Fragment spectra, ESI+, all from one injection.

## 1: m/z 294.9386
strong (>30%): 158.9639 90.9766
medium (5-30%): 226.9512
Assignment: Reads as inorganic or metal-containing ion. tR 0.7 min.

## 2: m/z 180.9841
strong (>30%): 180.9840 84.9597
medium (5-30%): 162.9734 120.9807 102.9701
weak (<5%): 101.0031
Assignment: Reads as inorganic or metal-containing ion. tR 0.9 min.

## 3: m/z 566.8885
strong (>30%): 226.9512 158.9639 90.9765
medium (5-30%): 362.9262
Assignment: Reads as inorganic or metal-containing ion. tR 1.3 min.

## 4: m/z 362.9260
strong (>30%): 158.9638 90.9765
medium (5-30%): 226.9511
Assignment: Probably not a sample metabolite as such: salt cluster ion, C5H5O10Na6+. tR 1.9 min.

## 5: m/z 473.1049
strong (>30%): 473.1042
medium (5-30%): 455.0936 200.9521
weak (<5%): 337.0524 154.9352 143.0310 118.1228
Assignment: Ion formula probably C21H22NaO11+. tR 2.0 min.
Peak assignments: 473.1042 = C21H22NaO11+ (precursor); 455.0936 = C21H20NaO10+ loss of H2O; 337.0524 = C13H14NaO9+ loss of C8H8O2; 200.9521 = C2HO11+; 143.0310 = C4H8NaO4+

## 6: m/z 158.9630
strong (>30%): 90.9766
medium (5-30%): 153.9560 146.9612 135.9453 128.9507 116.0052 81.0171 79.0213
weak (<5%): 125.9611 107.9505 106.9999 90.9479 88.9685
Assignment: Reads as inorganic or metal-containing ion. tR 2.7 min.

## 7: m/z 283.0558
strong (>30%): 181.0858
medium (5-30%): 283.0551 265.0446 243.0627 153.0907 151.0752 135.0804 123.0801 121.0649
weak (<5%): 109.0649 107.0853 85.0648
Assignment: Neutral losses: H2O to 265.0446. No formula scored well. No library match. tR 3.0 min.

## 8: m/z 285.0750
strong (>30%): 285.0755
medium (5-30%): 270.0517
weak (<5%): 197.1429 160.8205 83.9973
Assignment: Likely formula C16H12O5 ([M+H]+, ion C16H13O5+). tR 3.1 min.
Possible structures for C16H12O5 [M+H]+ (probability): 27% Genkwanin, COc1cc(O)c2c(=O)cc(-c3ccc(O)cc3)oc2c1; 5% wogonin, COc1c(O)cc(O)c2c(=O)cc(-c3ccccc3)oc12; 4% Negletein, COc1cc2oc(-c3ccccc3)cc(=O)c2c(O)c1O; 4% Oroxylin A, COc1c(O)cc2oc(-c3ccccc3)cc(=O)c2c1O; 4% Acacetin, COc1ccc(-c2cc(=O)c3c(O)cc(O)cc3o2)cc1; 56% not listed
Peak assignments: 285.0755 = C16H13O5+ (precursor); 270.0517 = C15H10O5+•

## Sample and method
Mass spectrometer: Q Exactive
Preparation in this study: NIH natural product mixture, reversed-phase LC-MS/MS on Q Exactive in data-dependent mode, positive mode, with post-column infusion of salt solution or water; triplicate injections.
Material: NIH natural product standard mixture
Treatment: post-column sodium acetate
Data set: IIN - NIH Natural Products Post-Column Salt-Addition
